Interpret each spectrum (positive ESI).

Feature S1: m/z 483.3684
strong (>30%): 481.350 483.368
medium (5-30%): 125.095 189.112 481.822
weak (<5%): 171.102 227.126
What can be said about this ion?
Tentative composition C28H51O6+. A better scan would help confirm this. Elutes at 457 s.

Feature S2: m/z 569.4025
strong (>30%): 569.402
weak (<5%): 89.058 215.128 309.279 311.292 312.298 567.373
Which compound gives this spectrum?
Tentative composition C30H58NaO8+. A better scan would help confirm this. Elutes at 450 s.

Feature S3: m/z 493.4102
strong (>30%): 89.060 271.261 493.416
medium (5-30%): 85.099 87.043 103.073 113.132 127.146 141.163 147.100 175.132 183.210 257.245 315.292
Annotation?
Tentative composition C27H57O7+. Elutes at 437 s.
Peaks: m/z 87.043 C4H7O2+ | m/z 113.132 C8H17+ | m/z 141.163 C10H21+ | m/z 147.100 C7H15O3+ | m/z 175.132 C9H19O3+ | m/z 183.210 C13H27+ | m/z 271.261 C17H35O2+
Candidates for C27H56O7 [M+H]+, with the chance of each: CCCCCCCCCCCCOCC(C)OCC(C)OCC(C)OCCOCCOCCO 0.19 | CCCCCCCCCCCCCCCOCCOCCOCCOCCOCCOCCO 0.05 | CCCCCCCCCCCCOCCOCCOCCOCC(O)COC(C)CC(O)CC 0.04 | CCCCCCCCCCCCOCCOCCOCCOCCOCCOCCOC(C)C 0.03 | CCCCCCCCOCCOCCOCCOCCOCCOCCOCCCCCCC 0.03 | none of these 0.66

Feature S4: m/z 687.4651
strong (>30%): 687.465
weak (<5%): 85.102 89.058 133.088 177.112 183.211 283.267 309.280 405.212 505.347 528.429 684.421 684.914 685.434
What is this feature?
No formula scored well. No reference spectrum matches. Elutes at 433 s.

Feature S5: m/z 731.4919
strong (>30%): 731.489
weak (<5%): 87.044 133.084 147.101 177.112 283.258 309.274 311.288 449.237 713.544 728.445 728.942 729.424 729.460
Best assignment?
Small ions: 147.101 C7H15O3+. No formula scored well. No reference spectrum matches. Elutes at 433 s.

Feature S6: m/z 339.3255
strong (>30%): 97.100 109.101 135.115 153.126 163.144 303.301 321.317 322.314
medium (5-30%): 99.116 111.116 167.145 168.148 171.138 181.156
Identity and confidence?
Ion formula C22H43O2+; adduct and structure open. Elutes at 447 s.

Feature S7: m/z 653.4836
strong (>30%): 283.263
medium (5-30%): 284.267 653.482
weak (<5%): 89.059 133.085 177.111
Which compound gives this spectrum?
Tentatively CCCCCCCCCCCCCCCC(=O)OCCOCCOCCOCCOCCOCCOCCOCCOCCO or a related isomer (C34H68O11, [M+H]+). Elutes at 441 s.
Peaks: m/z 89.059 C4H9O2+ | m/z 133.085 C6H13O3+ | m/z 283.263 C18H35O2+ | m/z 653.482 precursor
Candidates for C34H68O11 [M+H]+, with the chance of each: CCCCCCCCCCCCCCCC(=O)OCCOCCOCCOCCOCCOCCOCCOCCOCCO 0.64 | none of these 0.36

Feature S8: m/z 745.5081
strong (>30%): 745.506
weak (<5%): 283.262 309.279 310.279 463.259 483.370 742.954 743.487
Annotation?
Ion formula C38H74NaO12+; adduct and structure open. A better scan would help confirm this. Elutes at 448 s.

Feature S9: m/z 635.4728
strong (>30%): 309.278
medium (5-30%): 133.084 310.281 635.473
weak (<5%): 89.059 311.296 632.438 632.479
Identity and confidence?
Tentatively CCCCCCCCC=CCCCCCCCC(=O)OCCOCCOCCOCCOCCOCCOCCOCCO or a related isomer (C34H66O10, [M+H]+). Elutes at 449 s.
Peaks: m/z 309.278 C20H37O2+ | m/z 635.473 precursor
Candidates for C34H66O10 [M+H]+, with the chance of each: CCCCCCCCC=CCCCCCCCC(=O)OCCOCCOCCOCCOCCOCCOCCOCCO 0.54 | none of these 0.46

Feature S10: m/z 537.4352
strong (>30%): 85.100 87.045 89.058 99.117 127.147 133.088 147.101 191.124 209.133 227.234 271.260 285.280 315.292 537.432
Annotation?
Tentative composition C29H61O8+. Another ion of the same compound would help confirm this. Elutes at 435 s.

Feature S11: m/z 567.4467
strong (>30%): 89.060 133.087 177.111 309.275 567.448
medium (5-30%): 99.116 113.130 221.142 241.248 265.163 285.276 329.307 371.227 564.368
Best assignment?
Small ions: 99.116 C7H15+, 89.060 C4H9O2+. Often a marker: 89.060 (polyethylene glycol unit); isomers are possible. No formula scored well. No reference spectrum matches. Elutes at 427 s.

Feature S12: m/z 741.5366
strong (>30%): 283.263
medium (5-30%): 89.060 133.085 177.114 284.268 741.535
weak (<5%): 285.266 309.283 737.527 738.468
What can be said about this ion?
Tentatively CCCCCCCCCCCCCCCC(=O)OCCOCCOCCOCCOCCOCCOCCOCCOCCOCCOCCO or a related isomer (C38H76O13, [M+H]+). Elutes at 439 s.
Peaks: m/z 89.060 C4H9O2+ | m/z 133.085 C6H13O3+ | m/z 283.263 C18H35O2+ | m/z 741.535 precursor
Candidates for C38H76O13 [M+H]+, with the chance of each: CCCCCCCCCCCCCCCC(=O)OCCOCCOCCOCCOCCOCCOCCOCCOCCOCCOCCO 0.67 | none of these 0.33

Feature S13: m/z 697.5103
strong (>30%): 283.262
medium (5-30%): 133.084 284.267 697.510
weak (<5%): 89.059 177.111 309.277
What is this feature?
Tentatively CCCCCCCCCCCCCCCC(=O)OCCOCCOCCOCCOCCOCCOCCOCCOCCOCCO or a related isomer (C36H72O12, [M+H]+). Class: Fatty Acyls. Elutes at 440 s.
Peaks: m/z 89.059 C4H9O2+ | m/z 177.111 C8H17O4+ | m/z 283.262 C18H35O2+ | m/z 697.510 precursor
Candidates for C36H72O12 [M+H]+, with the chance of each: CCCCCCCCCCCCCCCC(=O)OCCOCCOCCOCCOCCOCCOCCOCCOCCOCCO 0.64 | none of these 0.36

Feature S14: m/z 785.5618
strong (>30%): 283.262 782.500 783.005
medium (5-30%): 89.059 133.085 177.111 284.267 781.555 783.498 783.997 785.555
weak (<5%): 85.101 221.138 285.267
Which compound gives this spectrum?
Tentatively CCCCCCCCCCCCCCCC(=O)OCCOCCOCCOCCOCCOCCOCCOCCOCCOCCOCCOCCO or a related isomer (C40H80O14, [M+H]+). Elutes at 438 s.
Peaks: m/z 89.059 C4H9O2+ | m/z 133.085 C6H13O3+ | m/z 177.111 C8H17O4+ | m/z 283.262 C18H35O2+ | m/z 785.555 precursor
Candidates for C40H80O14 [M+H]+, with the chance of each: CCCCCCCCCCCCCCCC(=O)OCCOCCOCCOCCOCCOCCOCCOCCOCCOCCOCCOCCO 0.64 | none of these 0.36

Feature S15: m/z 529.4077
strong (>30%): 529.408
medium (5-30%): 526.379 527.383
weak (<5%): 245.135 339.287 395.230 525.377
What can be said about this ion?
Tentative composition C30H57O7+. Another ion of the same compound would help confirm this. Elutes at 457 s.

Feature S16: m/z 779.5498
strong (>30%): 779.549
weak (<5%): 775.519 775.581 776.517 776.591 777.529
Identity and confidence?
Tentative composition C39H80NaO13+. Another ion of the same compound would help confirm this. Elutes at 426 s.

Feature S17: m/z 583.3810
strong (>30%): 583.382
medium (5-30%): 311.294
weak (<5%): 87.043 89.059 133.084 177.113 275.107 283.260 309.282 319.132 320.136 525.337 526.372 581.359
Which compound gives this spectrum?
Small ions: 89.059 C4H9O2+, 87.043 C4H7O2+. Often a marker: 89.059 (polyethylene glycol unit); isomers are possible. No formula scored well. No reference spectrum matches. Elutes at 448 s.

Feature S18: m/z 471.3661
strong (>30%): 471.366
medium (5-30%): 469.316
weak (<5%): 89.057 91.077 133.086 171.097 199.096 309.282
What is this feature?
Tentative composition C27H51O6+. A better scan would help confirm this. Elutes at 442 s.

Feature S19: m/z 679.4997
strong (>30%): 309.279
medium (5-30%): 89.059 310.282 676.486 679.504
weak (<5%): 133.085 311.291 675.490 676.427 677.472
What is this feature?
Tentative composition C36H71O11+. Another ion of the same compound would help confirm this. Elutes at 448 s.

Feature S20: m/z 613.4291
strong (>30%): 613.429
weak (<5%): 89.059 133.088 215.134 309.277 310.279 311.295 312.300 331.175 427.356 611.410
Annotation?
Ion C32H62NaO9+, likely [M+Na]+ of C32H62O9; structure open. Elutes at 449 s.

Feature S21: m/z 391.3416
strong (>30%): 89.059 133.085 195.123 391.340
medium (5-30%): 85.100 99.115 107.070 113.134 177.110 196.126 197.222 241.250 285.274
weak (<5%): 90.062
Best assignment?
Ion C22H47O5+, likely [M+H]+ of C22H46O5; structure open. A better scan would help confirm this. Elutes at 431 s.
Peaks: m/z 85.100 C6H13+ | m/z 107.070 C4H11O3+ | m/z 241.250 C16H33O+ | m/z 391.340 precursor
Candidates for C22H46O5 [M+H]+, with the chance of each: 2-[2-[2-(2-tetradecoxyethoxy)ethoxy]ethoxy]ethanol, CCCCCCCCCCCCCCOCCOCCOCCOCCO 0.27 | 2-[2-[2-(2-tetradecan-6-yloxyethoxy)ethoxy]ethoxy]ethanol, CCCCCCCCC(CCCCC)OCCOCCOCCOCCO 0.05 | 1-[2-[2-[2-(2-hexoxyethoxy)ethoxy]ethoxy]ethoxy]octane, CCCCCCCCOCCOCCOCCOCCOCCCCCC 0.05 | 1-[2-[2-[2-(2-heptoxyethoxy)ethoxy]ethoxy]ethoxy]heptane, CCCCCCCOCCOCCOCCOCCOCCCCCCC 0.04 | 2-[2-[2-(2-tetradecan-4-yloxyethoxy)ethoxy]ethoxy]ethanol, CCCCCCCCCCC(CCC)OCCOCCOCCOCCO 0.03 | none of these 0.56

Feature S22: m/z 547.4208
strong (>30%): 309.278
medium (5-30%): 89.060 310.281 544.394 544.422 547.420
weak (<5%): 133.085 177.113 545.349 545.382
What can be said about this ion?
Tentatively CCCCCCCCC=CCCCCCCCC(=O)OCCOCCOCCOCCOCCOCCO or a related isomer (C30H58O8, [M+H]+). Elutes at 453 s.
Peaks: m/z 309.278 C20H37O2+ | m/z 547.420 precursor
Candidates for C30H58O8 [M+H]+, with the chance of each: CCCCCCCCC=CCCCCCCCC(=O)OCCOCCOCCOCCOCCOCCO 0.52 | none of these 0.48

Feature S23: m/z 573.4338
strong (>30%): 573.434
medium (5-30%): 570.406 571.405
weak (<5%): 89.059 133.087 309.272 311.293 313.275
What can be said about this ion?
Tentative composition C32H61O8+. A better scan would help confirm this. Elutes at 454 s.

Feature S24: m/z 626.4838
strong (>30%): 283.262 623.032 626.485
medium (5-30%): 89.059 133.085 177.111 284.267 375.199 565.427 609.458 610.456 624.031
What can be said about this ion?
Tentatively CCCCCCCCCCCCCCCC(=O)OCCOCCOCCOCCOCCOCCOCCOCCO or a related isomer (C32H64O10, [M+NH4]+). Elutes at 443 s.
Peaks: m/z 89.059 C4H9O2+ | m/z 133.085 C6H13O3+ | m/z 177.111 C8H17O4+ | m/z 283.262 C18H35O2+ | m/z 565.427 C30H61O9+ (C2H7NO lost) | m/z 626.485 precursor
Candidates for C32H64O10 [M+NH4]+, with the chance of each: CCCCCCCCCCCCCCCC(=O)OCCOCCOCCOCCOCCOCCOCCOCCO 0.69 | none of these 0.31

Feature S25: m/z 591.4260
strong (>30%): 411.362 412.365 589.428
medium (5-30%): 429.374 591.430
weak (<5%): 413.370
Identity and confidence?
Tentative composition C35H59O7+. A better scan would help confirm this. Elutes at 424 s.

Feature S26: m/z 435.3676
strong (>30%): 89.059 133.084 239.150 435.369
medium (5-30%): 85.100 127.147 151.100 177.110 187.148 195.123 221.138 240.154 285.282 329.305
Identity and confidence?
Small ions: 127.147 C9H19+, 89.059 C4H9O2+, 85.100 C6H13+. Often a marker: 89.059 (polyethylene glycol unit); isomers are possible. No formula scored well. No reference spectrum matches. Elutes at 430 s.

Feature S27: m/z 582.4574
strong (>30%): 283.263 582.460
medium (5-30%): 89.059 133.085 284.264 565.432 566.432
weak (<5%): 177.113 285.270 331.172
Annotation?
Tentative composition C30H64NO9+. Another ion of the same compound would help confirm this. Elutes at 444 s.
Peaks: m/z 89.059 C4H9O2+ | m/z 133.085 C6H13O3+ | m/z 283.263 C18H35O2+ | m/z 582.460 precursor

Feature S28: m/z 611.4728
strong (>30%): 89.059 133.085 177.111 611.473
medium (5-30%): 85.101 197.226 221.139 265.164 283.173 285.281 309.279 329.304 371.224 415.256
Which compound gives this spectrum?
Small ions: 133.085 C6H13O3+, 89.059 C4H9O2+, 85.101 C6H13+. Often a marker: 133.085 (polyethylene glycol unit), 89.059 (polyethylene glycol unit); isomers are possible. No formula scored well. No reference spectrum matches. Elutes at 425 s.

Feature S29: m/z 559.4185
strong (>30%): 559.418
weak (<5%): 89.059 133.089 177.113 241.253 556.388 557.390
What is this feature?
Tentative composition C29H60NaO8+. A better scan would help confirm this. Elutes at 434 s.
